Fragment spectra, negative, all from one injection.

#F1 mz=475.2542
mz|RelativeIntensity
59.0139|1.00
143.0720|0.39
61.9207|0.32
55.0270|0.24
Best ion formula, uncertain: C23H39O10-. This ion alone may not settle the call. (p = 0.86) The spectrum may be mixed. Retention 284 s. Collision energy 30.
Fragment ions: m/z 143.0720 C7H11O3-; m/z 59.0139 C2H3O2-

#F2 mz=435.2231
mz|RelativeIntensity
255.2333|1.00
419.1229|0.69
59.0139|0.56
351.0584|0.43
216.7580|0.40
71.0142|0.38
Best ion formula, uncertain: C20H35O10-. This ion alone may not settle the call. (p = 0.78) The spectrum may be mixed. Retention 284 s. Collision energy 30.
Fragment ions: m/z 255.2333 C16H31O2-; m/z 71.0142 C3H3O2-; m/z 59.0139 C2H3O2-

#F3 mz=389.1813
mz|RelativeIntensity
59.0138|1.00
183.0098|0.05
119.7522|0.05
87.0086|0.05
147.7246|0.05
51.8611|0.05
Best ion formula, uncertain: C18H29O9-. (p = 0.81) The spectrum may be mixed. Retention 285 s. Collision energy 30.
Fragment ions: m/z 87.0086 C3H3O3-; m/z 59.0138 C2H3O2-

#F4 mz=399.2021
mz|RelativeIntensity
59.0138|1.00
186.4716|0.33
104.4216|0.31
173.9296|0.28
Best ion formula, uncertain: C20H31O8-. A better scan would help confirm this. (p = 0.85) The spectrum may be mixed. Retention 287 s. Collision energy 30.
Fragment ions: m/z 59.0138 C2H3O2-

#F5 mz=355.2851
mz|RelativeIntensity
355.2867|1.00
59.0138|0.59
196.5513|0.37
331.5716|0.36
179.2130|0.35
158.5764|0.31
Best ion formula, uncertain: C21H39O4-. A better scan would help confirm this. The spectrum may be mixed. Retention 286 s. Collision energy 30.

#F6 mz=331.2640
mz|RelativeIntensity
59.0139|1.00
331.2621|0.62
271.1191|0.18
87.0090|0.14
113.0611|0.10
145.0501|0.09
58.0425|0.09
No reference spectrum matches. Candidate ion formulas, none certain: C22H35O2- 0.74. If right, neutral C22H36O2, [M-H]-. Assuming C22H35O2-: peaks explained: 113.0611 C6H9O2-, 59.0139 C2H3O2-. The spectrum may be mixed. Retention 287 s. Collision energy 30.

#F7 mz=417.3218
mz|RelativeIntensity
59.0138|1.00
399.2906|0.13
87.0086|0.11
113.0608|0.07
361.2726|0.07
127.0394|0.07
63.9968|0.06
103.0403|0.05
Best ion formula, uncertain: C23H45O6-. (p = 0.65) The spectrum may be mixed. Retention 286 s. Collision energy 30.
Fragment ions: m/z 127.0394 C6H7O3-; m/z 113.0608 C6H9O2-; m/z 103.0403 C4H7O3-; m/z 87.0086 C3H3O3-; m/z 59.0138 C2H3O2-

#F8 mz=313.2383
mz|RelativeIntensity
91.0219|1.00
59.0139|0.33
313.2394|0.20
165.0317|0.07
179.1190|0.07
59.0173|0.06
The ion is C18H33O4-. A better scan would help confirm this. Some main peaks are unassigned, so the spectrum may be mixed. The spectrum may be mixed. Retention 284 s. Collision energy 30.

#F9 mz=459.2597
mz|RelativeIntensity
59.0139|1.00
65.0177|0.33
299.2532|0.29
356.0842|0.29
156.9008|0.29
Best ion formula, uncertain: C23H39O9-. A better scan would help confirm this. The spectrum may be mixed. Retention 286 s. Collision energy 30.

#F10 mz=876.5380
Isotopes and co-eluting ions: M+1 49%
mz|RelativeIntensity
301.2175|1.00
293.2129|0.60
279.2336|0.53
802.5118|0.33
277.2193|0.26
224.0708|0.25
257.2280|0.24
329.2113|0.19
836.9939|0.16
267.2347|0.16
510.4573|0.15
Best ion formula, uncertain: C48H79NO11P-. (p = 0.64). Retention 287 s. Collision energy 30.
Fragment ions: m/z 329.2113 C21H29O3-; m/z 301.2175 C20H29O2-; m/z 293.2129 C18H29O3-; m/z 279.2336 C18H31O2-; m/z 257.2280 C19H29-; m/z 224.0708 C14H10NO2-

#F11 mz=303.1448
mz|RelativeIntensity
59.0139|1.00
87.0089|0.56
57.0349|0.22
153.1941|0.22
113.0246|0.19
The ion is C14H23O7-. A better scan would help confirm this. (p = 0.96) The spectrum may be mixed. Retention 285 s. Collision energy 30.
Fragment ions: m/z 113.0246 C5H5O3-; m/z 87.0089 C3H3O3-; m/z 59.0139 C2H3O2-; m/z 57.0349 C3H5O-

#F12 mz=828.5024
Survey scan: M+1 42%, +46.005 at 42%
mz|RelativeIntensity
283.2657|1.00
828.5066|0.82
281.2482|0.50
Best ion formula, uncertain: C43H75NO12P-. A better scan would help confirm this. Retention 287 s. Collision energy 30.

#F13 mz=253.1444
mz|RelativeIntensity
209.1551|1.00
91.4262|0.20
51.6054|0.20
C14H21O4-; most likely C14H22O4 as [M-H]-. No structure assigned. A better scan would help confirm this. (p = 0.81) The spectrum may be mixed. Retention 287 s. Collision energy 30.
Ranked candidates for C14H22O4 [M-H]-: 23% C=C1C(=O)OC(CCCCCCCC)C1C(=O)O; 4% 4-methyl-2-octyl-5-oxo-2H-furan-3-carboxylic acid, CCCCCCCCC1OC(=O)C(C)=C1C(=O)O; 73% other
Fragment ions: m/z 209.1551 C13H21O2- loss of CO2

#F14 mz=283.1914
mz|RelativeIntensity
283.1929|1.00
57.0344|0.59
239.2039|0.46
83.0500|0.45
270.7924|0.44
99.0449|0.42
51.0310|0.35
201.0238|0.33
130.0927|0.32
Best ion formula, uncertain: C16H27O4-. The spectrum may be mixed. Retention 287 s. Collision energy 30.

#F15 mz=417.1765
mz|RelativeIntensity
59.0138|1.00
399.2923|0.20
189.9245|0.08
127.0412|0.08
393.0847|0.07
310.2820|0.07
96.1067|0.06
The ion is C19H29O10-. A better scan would help confirm this. (p = 0.91) The spectrum may be mixed. Retention 286 s. Collision energy 30.
Fragment ions: m/z 59.0138 C2H3O2-

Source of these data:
Source: Caenorhabditis elegans
MS platform: Thermo Orbitrap ID-X Tribrid
Study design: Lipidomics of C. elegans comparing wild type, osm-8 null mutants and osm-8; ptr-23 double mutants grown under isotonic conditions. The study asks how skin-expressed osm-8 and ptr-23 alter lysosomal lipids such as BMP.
Run details: method: negative mode lipidomics, C18; material: whole worms (day 1 adults); medium: NGM plates with OP50, 51 mM NaCl; genotype: wild type; time: day 1 adult
Title: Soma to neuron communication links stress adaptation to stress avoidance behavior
